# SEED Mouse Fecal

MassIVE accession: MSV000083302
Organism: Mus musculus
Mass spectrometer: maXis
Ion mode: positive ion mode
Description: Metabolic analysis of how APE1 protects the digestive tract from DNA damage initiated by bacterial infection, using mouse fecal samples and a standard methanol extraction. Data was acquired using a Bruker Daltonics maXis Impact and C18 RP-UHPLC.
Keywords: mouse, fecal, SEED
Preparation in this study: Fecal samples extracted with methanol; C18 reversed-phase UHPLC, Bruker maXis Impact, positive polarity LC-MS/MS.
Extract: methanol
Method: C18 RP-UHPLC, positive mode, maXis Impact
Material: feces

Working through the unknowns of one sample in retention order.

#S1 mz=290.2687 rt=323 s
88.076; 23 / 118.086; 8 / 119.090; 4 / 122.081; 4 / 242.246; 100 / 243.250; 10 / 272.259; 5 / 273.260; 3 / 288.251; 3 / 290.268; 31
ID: Ion C16H36NO3+, likely [M+H]+ of C16H35NO3; structure open. Likely class: Organonitrogen compounds. (p = 0.81).
Candidates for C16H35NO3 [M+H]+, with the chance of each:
  N,N-bis(2-hydroxyethyl)dodecan-1-amine oxide, CCCCCCCCCCCC[N+]([O-])(CCO)CCO 46%
  something else 54%
Assigned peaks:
  290.268 = C16H36NO3+ (precursor)
  272.259 = C16H34NO2+ (H2O lost)
  242.246 = C15H32NO+ (CH4O2 lost)
  122.081 = C4H12NO3+ (C12H24 lost)
  118.086 = C5H12NO2+ (C11H24O lost)
  88.076 = C4H10NO+

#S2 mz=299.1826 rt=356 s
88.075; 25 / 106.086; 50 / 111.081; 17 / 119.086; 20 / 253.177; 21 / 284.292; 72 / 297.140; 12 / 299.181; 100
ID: Precursor loses CH2O2 to 253.177. Fragments with one fitting formula: 119.086 C9H11+, 106.086 C4H12NO2+, 88.075 C4H10NO+.

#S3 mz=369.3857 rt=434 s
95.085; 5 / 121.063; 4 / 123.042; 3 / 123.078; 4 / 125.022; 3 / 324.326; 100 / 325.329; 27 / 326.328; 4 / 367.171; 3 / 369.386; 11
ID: Tentative formulas, best first: C23H49N2O+, score 0.12. Precursor loses C2H7N to 324.326.

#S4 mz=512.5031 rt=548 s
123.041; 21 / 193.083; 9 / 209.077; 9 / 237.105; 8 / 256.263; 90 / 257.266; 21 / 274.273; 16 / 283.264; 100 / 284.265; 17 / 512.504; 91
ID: Tentative composition C32H66NO3+. A better scan would help confirm this. (p = 0.78).
Assigned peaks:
  512.504 = C32H66NO3+ (precursor)
  283.264 = C18H35O2+
  274.273 = C16H36NO2+
  256.263 = C16H34NO+

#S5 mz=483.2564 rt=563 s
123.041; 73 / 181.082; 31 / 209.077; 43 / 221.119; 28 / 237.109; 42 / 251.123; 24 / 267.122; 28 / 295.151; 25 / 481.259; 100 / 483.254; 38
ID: Tentative composition C23H40NaO9+. A better scan would help confirm this. (p = 0.72).
Assigned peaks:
  483.254 = C23H40NaO9+ (precursor)
  251.123 = C12H20NaO4+

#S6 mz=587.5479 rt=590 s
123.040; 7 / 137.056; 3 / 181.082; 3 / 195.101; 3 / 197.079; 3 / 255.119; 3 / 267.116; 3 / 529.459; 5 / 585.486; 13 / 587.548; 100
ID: Ion formula C36H72N2NaO2+; adduct and structure open. This ion alone may not settle the call.

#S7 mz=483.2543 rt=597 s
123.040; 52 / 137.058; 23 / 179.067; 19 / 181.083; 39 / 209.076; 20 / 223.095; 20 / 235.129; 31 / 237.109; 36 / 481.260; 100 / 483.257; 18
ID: Tentative composition C23H40NaO9+. A better scan would help confirm this. (p = 0.65)

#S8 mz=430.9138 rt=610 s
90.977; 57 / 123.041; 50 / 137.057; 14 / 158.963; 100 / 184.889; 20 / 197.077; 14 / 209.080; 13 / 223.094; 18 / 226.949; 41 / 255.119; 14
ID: Likely inorganic or metal-containing ion. A better scan would help confirm this. (p = 0.68)

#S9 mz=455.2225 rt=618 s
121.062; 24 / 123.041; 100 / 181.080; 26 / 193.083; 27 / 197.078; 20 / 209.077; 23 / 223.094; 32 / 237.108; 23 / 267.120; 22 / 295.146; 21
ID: Ion C21H36NaO9+, likely [M+Na]+ of C21H36O9; structure open. A better scan would help confirm this. (p = 0.74)

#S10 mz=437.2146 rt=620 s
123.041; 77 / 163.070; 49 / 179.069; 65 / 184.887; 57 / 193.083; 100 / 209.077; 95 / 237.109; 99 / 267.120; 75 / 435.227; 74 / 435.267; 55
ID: Ion C21H34NaO8+, likely [M+Na]+ of C21H34O8; structure open. A better scan would help confirm this. (p = 0.87)

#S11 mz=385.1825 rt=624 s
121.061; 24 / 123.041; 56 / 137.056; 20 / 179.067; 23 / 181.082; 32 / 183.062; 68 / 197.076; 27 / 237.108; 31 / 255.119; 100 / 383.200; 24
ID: Tentative composition C17H30NaO8+. (p = 0.60)

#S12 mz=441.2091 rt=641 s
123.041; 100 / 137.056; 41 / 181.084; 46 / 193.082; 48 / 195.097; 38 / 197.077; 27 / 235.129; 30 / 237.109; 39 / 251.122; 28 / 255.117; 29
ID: Ion C20H34NaO9+, likely [M+Na]+ of C20H34O9; structure open. A better scan would help confirm this. (p = 0.73)

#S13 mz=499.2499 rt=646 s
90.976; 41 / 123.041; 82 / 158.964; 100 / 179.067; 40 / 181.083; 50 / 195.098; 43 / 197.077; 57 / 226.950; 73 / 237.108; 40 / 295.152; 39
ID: Tentative composition C23H40NaO10+. (p = 0.75)

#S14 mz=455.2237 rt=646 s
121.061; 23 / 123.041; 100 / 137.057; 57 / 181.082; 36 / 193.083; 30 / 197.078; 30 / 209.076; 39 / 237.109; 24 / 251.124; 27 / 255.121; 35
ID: Ion C21H36NaO9+, likely [M+Na]+ of C21H36O9; structure open. A better scan would help confirm this. (p = 0.75).
Assigned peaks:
  251.124 = C12H20NaO4+

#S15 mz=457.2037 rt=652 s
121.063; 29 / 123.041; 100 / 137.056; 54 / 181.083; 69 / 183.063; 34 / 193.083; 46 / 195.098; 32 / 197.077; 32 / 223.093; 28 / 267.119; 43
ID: Tentative composition C20H34NaO10+. The call may need more than this one scan. (p = 0.61)

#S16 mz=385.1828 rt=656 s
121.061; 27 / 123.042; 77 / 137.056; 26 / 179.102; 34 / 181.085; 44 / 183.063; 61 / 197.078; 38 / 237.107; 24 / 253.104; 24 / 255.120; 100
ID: Tentative composition C17H30NaO8+. (p = 0.60).
Assigned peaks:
  253.104 = C11H18NaO5+ (C6H12O3 lost)

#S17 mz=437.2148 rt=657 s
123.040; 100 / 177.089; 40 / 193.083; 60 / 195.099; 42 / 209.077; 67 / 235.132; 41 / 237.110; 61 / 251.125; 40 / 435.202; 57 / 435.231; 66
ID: Tentative composition C21H34NaO8+. This ion alone may not settle the call. (p = 0.61)

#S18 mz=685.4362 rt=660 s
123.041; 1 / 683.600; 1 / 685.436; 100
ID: Ion formula C42H63NaO4P+; adduct and structure open. This ion alone may not settle the call.

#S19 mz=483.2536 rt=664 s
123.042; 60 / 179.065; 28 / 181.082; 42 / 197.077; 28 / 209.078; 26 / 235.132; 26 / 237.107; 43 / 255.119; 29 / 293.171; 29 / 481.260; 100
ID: Tentative composition C23H40NaO9+. A better scan would help confirm this. (p = 0.61)

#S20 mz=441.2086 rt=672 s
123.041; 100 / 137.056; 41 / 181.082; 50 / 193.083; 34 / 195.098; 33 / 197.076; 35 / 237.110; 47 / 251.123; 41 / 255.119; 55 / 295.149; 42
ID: Tentative composition C20H34NaO9+. A better scan would help confirm this. (p = 0.60).
Assigned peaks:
  251.123 = C12H20NaO4+ (C8H14O5 lost)

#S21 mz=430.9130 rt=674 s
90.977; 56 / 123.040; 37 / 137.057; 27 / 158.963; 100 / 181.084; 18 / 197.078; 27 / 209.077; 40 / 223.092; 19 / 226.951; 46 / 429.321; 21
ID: Likely salt cluster ion: C6H6O12Na7+. A better scan would help confirm this. (p = 0.73)

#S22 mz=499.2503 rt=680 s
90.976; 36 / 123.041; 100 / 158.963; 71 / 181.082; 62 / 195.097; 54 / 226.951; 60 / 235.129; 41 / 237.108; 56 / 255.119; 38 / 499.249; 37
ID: Tentative composition C23H40NaO10+. (p = 0.75)

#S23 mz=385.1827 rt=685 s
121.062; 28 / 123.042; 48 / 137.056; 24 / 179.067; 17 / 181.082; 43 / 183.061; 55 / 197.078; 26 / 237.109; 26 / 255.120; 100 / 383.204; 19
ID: Tentative composition C17H30NaO8+. (p = 0.60)

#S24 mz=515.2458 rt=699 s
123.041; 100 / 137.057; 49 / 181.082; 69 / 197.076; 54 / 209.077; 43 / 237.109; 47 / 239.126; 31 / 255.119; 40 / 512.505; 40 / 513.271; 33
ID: Tentative composition C21H35N6O9+. The call may need more than this one scan. (p = 0.61)

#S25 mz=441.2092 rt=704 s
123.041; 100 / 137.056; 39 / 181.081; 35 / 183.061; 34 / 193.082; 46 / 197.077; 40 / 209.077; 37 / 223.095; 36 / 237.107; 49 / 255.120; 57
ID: Ion C20H34NaO9+, likely [M+Na]+ of C20H34O9; structure open. A better scan would help confirm this. (p = 0.72)

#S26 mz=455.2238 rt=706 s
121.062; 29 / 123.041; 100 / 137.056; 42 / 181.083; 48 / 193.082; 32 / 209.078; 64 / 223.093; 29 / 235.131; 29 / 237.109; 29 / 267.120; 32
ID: Ion C21H36NaO9+, likely [M+Na]+ of C21H36O9; structure open. A better scan would help confirm this. (p = 0.75)

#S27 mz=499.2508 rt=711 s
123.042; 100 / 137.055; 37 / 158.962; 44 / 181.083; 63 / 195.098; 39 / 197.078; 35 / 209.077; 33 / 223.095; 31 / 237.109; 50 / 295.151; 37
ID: Tentative composition C23H40NaO10+. A better scan would help confirm this. (p = 0.70)

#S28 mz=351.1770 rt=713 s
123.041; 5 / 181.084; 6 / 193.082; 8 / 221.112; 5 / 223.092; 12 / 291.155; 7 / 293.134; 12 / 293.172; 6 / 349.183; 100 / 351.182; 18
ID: Tentative composition C17H28NaO6+. The call may need more than this one scan. Much of the strong signal is not assigned to this ion.

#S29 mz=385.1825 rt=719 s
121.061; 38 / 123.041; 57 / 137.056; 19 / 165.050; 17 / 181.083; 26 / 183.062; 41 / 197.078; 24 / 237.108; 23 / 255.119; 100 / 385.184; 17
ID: Tentative composition C17H30NaO8+. (p = 0.60)

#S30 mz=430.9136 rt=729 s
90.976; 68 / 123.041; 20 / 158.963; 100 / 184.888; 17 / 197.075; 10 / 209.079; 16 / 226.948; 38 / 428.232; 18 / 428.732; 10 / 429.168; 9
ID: Likely inorganic or metal-containing ion. A better scan would help confirm this. (p = 0.73)

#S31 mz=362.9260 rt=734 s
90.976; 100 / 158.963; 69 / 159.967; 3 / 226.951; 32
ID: Likely salt cluster ion: C5H5O10Na6+. (p = 0.94)

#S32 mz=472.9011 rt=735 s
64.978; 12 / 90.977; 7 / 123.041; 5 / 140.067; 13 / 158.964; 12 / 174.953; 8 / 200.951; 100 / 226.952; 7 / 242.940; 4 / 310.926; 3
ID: Likely inorganic or metal-containing ion. (p = 0.80)

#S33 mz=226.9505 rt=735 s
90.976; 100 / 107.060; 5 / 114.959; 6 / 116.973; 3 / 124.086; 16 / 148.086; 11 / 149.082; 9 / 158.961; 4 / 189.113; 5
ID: Likely salt cluster ion: C3H3O6Na4+. A better scan would help confirm this. (p = 0.95)

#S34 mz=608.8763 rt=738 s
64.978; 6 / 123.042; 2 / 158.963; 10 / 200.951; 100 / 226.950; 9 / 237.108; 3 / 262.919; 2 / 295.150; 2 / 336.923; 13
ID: Likely inorganic or metal-containing ion. (p = 0.80)

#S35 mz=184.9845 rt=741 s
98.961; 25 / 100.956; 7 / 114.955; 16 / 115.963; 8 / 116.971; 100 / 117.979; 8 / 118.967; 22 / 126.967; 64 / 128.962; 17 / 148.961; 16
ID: Likely inorganic or metal-containing ion. (p = 0.80)

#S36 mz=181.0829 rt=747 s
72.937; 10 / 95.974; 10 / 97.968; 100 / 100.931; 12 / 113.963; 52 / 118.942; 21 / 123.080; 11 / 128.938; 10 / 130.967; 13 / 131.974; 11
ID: Likely inorganic or metal-containing ion. (p = 0.80)
